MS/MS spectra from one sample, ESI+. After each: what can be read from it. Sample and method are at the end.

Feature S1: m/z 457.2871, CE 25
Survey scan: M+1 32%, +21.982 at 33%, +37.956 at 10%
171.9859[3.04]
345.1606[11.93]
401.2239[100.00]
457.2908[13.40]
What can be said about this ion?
Ion formula probably C28H42O3P+. This scan alone may not settle the call. RT 207 s.

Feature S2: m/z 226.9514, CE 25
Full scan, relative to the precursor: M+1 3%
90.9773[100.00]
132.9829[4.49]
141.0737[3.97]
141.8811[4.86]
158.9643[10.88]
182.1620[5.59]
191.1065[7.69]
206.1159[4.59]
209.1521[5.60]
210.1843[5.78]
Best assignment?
Likely salt cluster ion: C3HO4F3Na3+. RT 207 s.

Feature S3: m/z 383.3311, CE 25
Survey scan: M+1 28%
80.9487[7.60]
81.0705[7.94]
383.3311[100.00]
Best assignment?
Ion formula probably C27H43O+. This scan alone may not settle the call. RT 207 s.
Assigned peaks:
- 81.0705 C6H9+
- 383.3311 precursor
Possible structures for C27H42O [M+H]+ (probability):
- 3,5-cholestadien-7-one, CC(C)CCCC(C)C1CCC2C3C(=O)C=C4C=CCCC4(C)C3CCC12C (22%)
- other (78%)

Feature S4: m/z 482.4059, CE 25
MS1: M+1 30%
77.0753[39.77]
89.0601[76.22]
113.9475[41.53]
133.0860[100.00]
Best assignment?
Ion C25H56NO7+, likely [M+NH4]+ of C25H52O7; structure open. Class: Organooxygen compounds. This scan alone may not settle the call. RT 208 s.
Possible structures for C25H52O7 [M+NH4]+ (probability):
- CCCCCCCCCCCCCOCCOCCOCCOCCOCCOCCO (25%)
- CCCCCCCCCCCC(C)OCCOCCOCCOCCOCCOCCO (in silico) (5%)
- other (70%)

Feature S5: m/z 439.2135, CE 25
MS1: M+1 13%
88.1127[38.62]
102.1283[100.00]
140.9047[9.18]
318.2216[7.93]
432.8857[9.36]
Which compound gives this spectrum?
Fragments with one fitting formula: 102.1283 C6H16N+, 88.1127 C5H14N+. RT 208 s.

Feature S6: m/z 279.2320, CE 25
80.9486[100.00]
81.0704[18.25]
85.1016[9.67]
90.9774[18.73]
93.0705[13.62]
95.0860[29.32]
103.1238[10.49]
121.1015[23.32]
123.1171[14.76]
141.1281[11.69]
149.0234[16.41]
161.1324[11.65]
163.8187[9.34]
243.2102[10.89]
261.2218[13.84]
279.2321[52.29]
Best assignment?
Composition C18H31O2+; not identified further. The spectrum may be mixed. RT 209 s.

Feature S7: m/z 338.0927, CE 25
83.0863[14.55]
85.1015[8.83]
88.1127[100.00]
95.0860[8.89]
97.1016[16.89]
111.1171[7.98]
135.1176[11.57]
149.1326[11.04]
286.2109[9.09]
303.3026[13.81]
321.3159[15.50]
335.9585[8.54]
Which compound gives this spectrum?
Fragments with one fitting formula: 135.1176 C10H15+, 111.1171 C8H15+, 97.1016 C7H13+, 95.0860 C7H11+, 88.1127 C5H14N+, 85.1015 C6H13+, 83.0863 C6H11+. The spectrum may be mixed. RT 209 s.

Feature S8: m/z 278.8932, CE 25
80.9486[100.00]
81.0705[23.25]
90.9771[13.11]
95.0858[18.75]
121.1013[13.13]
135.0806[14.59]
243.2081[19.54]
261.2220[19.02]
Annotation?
No confident match or formula. The spectrum may be mixed. RT 209 s.

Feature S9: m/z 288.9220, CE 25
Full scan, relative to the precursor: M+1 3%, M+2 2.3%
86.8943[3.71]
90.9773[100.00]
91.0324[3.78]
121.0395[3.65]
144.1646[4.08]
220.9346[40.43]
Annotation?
Likely inorganic or metal-containing ion. RT 210 s.

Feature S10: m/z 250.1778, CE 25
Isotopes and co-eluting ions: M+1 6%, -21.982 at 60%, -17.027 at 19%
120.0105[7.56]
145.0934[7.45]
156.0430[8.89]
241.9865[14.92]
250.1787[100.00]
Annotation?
Composition C13H25NNaO2+; not identified further. This ion alone may not settle the call. RT 211 s.

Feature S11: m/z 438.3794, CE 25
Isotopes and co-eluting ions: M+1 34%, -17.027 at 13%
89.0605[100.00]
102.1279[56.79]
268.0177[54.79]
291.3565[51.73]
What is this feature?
Composition C23H52NO6+; not identified further. Class: Organooxygen compounds. This scan alone may not settle the call. RT 211 s.

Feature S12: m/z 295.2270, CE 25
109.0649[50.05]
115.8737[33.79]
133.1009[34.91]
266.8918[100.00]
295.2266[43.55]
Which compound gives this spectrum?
Ion formula probably C18H31O3+. The spectrum may be mixed. RT 211 s.

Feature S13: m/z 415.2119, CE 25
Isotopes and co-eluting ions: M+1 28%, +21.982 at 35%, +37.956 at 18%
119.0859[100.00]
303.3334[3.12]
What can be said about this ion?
Ion formula probably C24H31O6+. RT 212 s.
Assigned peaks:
- 119.0859 C9H11+
Possible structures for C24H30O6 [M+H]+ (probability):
- Dimethyldibenzylidene sorbitol, Cc1ccc(C2OC3COC(c4ccc(C)c(C)c4)OC3C(C(O)CO)O2)cc1C (28%)
- CCc1ccc(C2OC3COC(c4ccc(CC)cc4)OC3C(C(O)CO)O2)cc1 (7%)
- other (65%)

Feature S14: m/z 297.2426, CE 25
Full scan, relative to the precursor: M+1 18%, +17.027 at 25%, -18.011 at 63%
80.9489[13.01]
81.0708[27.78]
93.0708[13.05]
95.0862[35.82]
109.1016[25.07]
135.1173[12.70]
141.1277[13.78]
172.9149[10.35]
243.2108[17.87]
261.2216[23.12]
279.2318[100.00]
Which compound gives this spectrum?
Composition C18H33O3+; not identified further. RT 212 s.

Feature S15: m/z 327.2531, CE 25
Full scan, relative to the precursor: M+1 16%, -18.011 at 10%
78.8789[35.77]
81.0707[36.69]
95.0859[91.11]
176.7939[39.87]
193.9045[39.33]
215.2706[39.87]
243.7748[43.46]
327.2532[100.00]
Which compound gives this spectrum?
Ion formula probably C19H35O4+. RT 212 s.

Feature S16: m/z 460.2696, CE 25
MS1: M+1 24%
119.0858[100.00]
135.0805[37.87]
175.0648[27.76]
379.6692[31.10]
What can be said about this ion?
Ion formula probably C26H38NO6+. RT 213 s.
Assigned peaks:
- 119.0858 C9H11+
- 135.0805 C9H11O+

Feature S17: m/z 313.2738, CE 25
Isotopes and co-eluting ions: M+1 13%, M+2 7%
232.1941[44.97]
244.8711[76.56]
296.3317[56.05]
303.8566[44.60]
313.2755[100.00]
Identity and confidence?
Ion formula probably C19H37O3+. This scan alone may not settle the call. Some main peaks are unassigned, so the spectrum may be mixed. RT 214 s.

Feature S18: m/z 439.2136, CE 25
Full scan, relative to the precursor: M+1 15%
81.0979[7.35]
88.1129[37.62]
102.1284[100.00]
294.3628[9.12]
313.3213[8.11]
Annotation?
Fragments with one fitting formula: 102.1284 C6H16N+, 88.1129 C5H14N+. RT 215 s.

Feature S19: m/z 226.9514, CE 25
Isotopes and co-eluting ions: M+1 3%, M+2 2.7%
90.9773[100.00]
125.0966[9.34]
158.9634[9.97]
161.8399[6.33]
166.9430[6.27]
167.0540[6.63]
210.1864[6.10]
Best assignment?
Likely salt cluster ion: C3HO4F3Na3+. RT 216 s.

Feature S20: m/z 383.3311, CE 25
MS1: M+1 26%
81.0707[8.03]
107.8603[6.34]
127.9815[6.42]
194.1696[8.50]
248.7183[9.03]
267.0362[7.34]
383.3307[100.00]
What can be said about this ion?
Ion formula probably C27H43O+. This scan alone may not settle the call. RT 216 s.

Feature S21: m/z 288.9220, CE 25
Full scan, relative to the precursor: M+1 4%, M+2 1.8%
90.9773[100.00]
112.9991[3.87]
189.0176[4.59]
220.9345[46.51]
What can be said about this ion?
Likely inorganic or metal-containing ion. RT 217 s.

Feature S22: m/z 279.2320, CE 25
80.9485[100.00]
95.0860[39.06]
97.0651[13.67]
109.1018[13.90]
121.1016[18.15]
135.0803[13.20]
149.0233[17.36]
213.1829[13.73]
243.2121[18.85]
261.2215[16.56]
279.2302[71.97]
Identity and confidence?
Fragments with one fitting formula: 121.1016 C9H13+, 109.1018 C8H13+, 97.0651 C6H9O+, 95.0860 C7H11+. The spectrum may be mixed. RT 217 s.

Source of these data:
Source: Homo sapiens
Acquired on: Thermo Q Exactive Orbitrap
Medium: DMEM with 10% fetal bovine serum
Method: positive ion mode
Extract: methanol-chloroform lipid extraction
Material: renal cancer cells
Strain: RCC4
Genotype: STBD1 knockdown (shSTBD1)
Title: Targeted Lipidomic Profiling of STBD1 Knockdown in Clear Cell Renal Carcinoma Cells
